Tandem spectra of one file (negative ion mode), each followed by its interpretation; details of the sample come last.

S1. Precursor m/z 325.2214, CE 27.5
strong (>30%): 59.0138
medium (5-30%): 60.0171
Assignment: Tentative formulas, best first: C19H33O2S-, score 0.46. Low-mass fragments fit 59.0138 C2H3O2-.

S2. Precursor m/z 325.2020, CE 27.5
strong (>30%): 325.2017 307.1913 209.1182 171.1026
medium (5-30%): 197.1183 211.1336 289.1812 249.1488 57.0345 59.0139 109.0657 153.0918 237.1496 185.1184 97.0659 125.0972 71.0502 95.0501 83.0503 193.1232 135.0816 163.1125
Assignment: A weak lead: FA 18:3;O3, C18H30O5, [M-H]-. Estimated probability 0.56.
Assigned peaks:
- 325.2017: precursor
- 307.1913: C18H27O4- (H2O lost)
- 289.1812: C18H25O3- (2 H2O lost)
- 237.1496: C14H21O3- (C4H8O2 lost)
- 211.1336: C12H19O3-
- 209.1182: C12H17O3-
- 197.1183: C11H17O3-
- 193.1232: C12H17O2-
- 185.1184: C10H17O3-
- 171.1026: C9H15O3-
- 163.1125: C11H15O-
- 153.0918: C9H13O2-
- 135.0816: C9H11O-
- 125.0972: C8H13O-
- 109.0657: C7H9O-
- 97.0659: C6H9O-
- 95.0501: C6H7O-
- 83.0503: C5H7O-
- 71.0502: C4H7O-
- 59.0139: C2H3O2-
- 57.0345: C3H5O-

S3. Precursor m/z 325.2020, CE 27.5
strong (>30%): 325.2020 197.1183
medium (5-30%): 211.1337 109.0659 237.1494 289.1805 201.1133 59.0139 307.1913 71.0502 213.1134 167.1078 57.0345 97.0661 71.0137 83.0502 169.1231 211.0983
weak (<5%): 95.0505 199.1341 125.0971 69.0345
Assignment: A weak lead: FA 18:3;O3, C18H30O5, [M-H]-. Estimated probability 0.65.
Assigned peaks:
- 325.2020: precursor
- 307.1913: C18H27O4- (H2O lost)
- 237.1494: C14H21O3- (C4H8O2 lost)
- 213.1134: C11H17O4-
- 211.1337: C12H19O3-
- 211.0983: C11H15O4-
- 201.1133: C10H17O4-
- 199.1341: C11H19O3-
- 197.1183: C11H17O3-
- 169.1231: C10H17O2-
- 167.1078: C10H15O2-
- 125.0971: C8H13O-
- 109.0659: C7H9O-
- 97.0661: C6H9O-
- 95.0505: C6H7O-
- 83.0502: C5H7O-
- 71.0502: C4H7O-
- 71.0137: C3H3O2-
- 69.0345: C4H5O-
- 59.0139: C2H3O2-
- 57.0345: C3H5O-

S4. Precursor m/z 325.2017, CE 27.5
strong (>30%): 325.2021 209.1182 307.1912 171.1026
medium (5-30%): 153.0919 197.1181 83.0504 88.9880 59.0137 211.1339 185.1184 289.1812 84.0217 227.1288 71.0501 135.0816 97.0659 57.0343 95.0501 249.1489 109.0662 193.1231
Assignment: A weak lead: FA 18:3;O3, C18H30O5, [M-H]-. Estimated probability 0.55.
Assigned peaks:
- 325.2021: precursor
- 307.1912: C18H27O4- (H2O lost)
- 289.1812: C18H25O3- (2 H2O lost)
- 227.1288: C12H19O4- (C6H10O lost)
- 211.1339: C12H19O3-
- 209.1182: C12H17O3-
- 197.1181: C11H17O3-
- 193.1231: C12H17O2-
- 185.1184: C10H17O3-
- 171.1026: C9H15O3-
- 153.0919: C9H13O2-
- 135.0816: C9H11O-
- 109.0662: C7H9O-
- 97.0659: C6H9O-
- 95.0501: C6H7O-
- 88.9880: C2HO4-
- 83.0504: C5H7O-
- 71.0501: C4H7O-
- 59.0137: C2H3O2-
- 57.0343: C3H5O-

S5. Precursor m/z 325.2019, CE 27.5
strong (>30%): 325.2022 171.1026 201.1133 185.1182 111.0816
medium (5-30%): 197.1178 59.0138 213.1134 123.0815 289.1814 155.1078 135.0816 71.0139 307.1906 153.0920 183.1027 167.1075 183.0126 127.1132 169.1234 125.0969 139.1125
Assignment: A weak lead: FA 18:3;O3, C18H30O5, [M-H]-. Estimated probability 0.61.
Assigned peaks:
- 325.2022: precursor
- 289.1814: C18H25O3- (2 H2O lost)
- 213.1134: C11H17O4-
- 201.1133: C10H17O4-
- 185.1182: C10H17O3-
- 183.1027: C10H15O3-
- 171.1026: C9H15O3-
- 169.1234: C10H17O2-
- 167.1075: C10H15O2-
- 155.1078: C9H15O2-
- 153.0920: C9H13O2-
- 139.1125: C9H15O-
- 135.0816: C9H11O-
- 127.1132: C8H15O-
- 125.0969: C8H13O-
- 123.0815: C8H11O-
- 111.0816: C7H11O-
- 71.0139: C3H3O2-
- 59.0138: C2H3O2-

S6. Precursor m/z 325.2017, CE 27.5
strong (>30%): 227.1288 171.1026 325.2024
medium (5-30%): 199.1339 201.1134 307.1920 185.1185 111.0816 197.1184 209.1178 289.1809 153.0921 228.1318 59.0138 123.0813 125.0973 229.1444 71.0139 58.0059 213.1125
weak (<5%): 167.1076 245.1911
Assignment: A weak lead: FA 18:3;O3, C18H30O5, [M-H]-. Estimated probability 0.59.
Assigned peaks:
- 325.2024: precursor
- 307.1920: C18H27O4- (H2O lost)
- 289.1809: C18H25O3- (2 H2O lost)
- 245.1911: C17H25O- (CH4O4 lost)
- 229.1444: C12H21O4- (C6H8O lost)
- 227.1288: C12H19O4- (C6H10O lost)
- 201.1134: C10H17O4-
- 199.1339: C11H19O3-
- 197.1184: C11H17O3-
- 185.1185: C10H17O3-
- 171.1026: C9H15O3-
- 167.1076: C10H15O2-
- 153.0921: C9H13O2-
- 125.0973: C8H13O-
- 123.0813: C8H11O-
- 111.0816: C7H11O-
- 71.0139: C3H3O2-
- 59.0138: C2H3O2-

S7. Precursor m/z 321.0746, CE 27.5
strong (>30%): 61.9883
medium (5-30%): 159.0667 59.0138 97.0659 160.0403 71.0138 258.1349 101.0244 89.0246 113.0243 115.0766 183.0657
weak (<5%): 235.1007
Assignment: Low-mass fragments fit 159.0667 C7H11O4-, 115.0766 C6H11O2-, 113.0243 C5H5O3-, 101.0244 C4H5O3-, 97.0659 C6H9O-, 89.0246 C3H5O3-, 71.0138 C3H3O2-, 59.0138 C2H3O2-.

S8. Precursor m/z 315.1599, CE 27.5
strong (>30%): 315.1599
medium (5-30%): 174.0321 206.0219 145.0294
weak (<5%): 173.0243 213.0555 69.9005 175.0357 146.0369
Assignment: Likely formula C19H24O4 ([M-H]-, ion C19H23O4-). Estimated probability 0.81.
Assigned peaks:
- 315.1599: precursor
- 213.0555: C13H9O3-
- 174.0321: C10H6O3-•
- 145.0294: C9H5O2-

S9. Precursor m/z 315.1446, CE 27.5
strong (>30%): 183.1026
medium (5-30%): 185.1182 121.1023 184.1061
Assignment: Likely formula C15H24O7 ([M-H]-, ion C15H23O7-). Estimated probability 0.76.
Assigned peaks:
- 185.1182: C10H17O3-
- 183.1026: C10H15O3-
- 121.1023: C9H13-

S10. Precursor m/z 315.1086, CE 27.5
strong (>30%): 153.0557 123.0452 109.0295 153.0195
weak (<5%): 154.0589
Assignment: Tentatively Cimidahurinine, OCCc1ccc(O)c(OC2OC(CO)C(O)C(O)C2O)c1 or a related isomer (C14H20O8, [M-H]-). Class: Organooxygen compounds. Estimated probability 0.50.
Assigned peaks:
- 153.0557: C8H9O3-
- 153.0195: C7H5O4-
- 123.0452: C7H7O2-
- 109.0295: C6H5O2-
Structure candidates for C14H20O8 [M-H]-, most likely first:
- 2-Hydroxy-4-(2-hydroxyethyl)phenyl-beta-D-glucopyranoside, OCCc1ccc(OC2OC(CO)C(O)C(O)C2O)c(O)c1: 10%
- Cimidahurinine, OCCc1ccc(O)c(OC2OC(CO)C(O)C(O)C2O)c1: 5%
- none of these: 85%

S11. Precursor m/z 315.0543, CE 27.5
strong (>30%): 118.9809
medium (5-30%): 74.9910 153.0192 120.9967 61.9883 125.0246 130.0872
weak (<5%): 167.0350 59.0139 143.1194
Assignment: Tentative formulas, best first: C13H15O7S-, score 0.45. Low-mass fragments fit 125.0246 C6H5O3-.

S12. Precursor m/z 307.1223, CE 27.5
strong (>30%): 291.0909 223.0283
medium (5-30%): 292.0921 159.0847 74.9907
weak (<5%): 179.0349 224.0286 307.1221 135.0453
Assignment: Tentative formulas, best first: C13H23O6S-, score 0.69; C16H20ClN2O2-, score 0.31. The first would be C13H24O6S as [M-H]-. Under C13H23O6S-: main product ions: 291.0909 C12H19O6S-, 223.0283 C7H11O6S-, 159.0847 C8H15OS-, 135.0453 C8H7O2-, 74.9907 C2H3OS-.

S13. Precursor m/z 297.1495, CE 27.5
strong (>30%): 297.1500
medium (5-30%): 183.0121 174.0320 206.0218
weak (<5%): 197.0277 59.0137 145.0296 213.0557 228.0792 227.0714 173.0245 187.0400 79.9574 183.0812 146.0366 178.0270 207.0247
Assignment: Ion formula C19H21O3-; adduct and structure open. Class: Prenol lipids. Estimated probability 0.99.
Assigned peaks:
- 297.1500: precursor
- 228.0792: C14H12O3-•
- 227.0714: C14H11O3- (C5H10 lost)
- 213.0557: C13H9O3- (C6H12 lost)
- 187.0400: C11H7O3-
- 183.0812: C13H11O-
- 174.0320: C10H6O3-•
- 145.0296: C9H5O2-
- 59.0137: C2H3O2-

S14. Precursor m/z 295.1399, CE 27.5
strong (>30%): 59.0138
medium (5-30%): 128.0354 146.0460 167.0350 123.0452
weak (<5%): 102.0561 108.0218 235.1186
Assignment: Likely formula C10H20O6 ([M+CH3COO]-, ion C12H23O8-). Estimated probability 0.83.
Assigned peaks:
- 235.1186: C10H19O6- (C2H4O2 lost)
- 123.0452: C7H7O2-
- 59.0138: C2H3O2-

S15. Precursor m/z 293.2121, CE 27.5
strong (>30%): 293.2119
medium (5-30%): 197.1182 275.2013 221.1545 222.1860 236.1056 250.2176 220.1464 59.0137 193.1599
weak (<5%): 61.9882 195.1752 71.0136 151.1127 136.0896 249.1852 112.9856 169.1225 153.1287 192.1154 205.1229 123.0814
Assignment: Ion formula C18H29O3-; adduct and structure open.

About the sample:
Species named by the depositors: Zanthoxylum armatum
MS platform: Q Exactive
Title: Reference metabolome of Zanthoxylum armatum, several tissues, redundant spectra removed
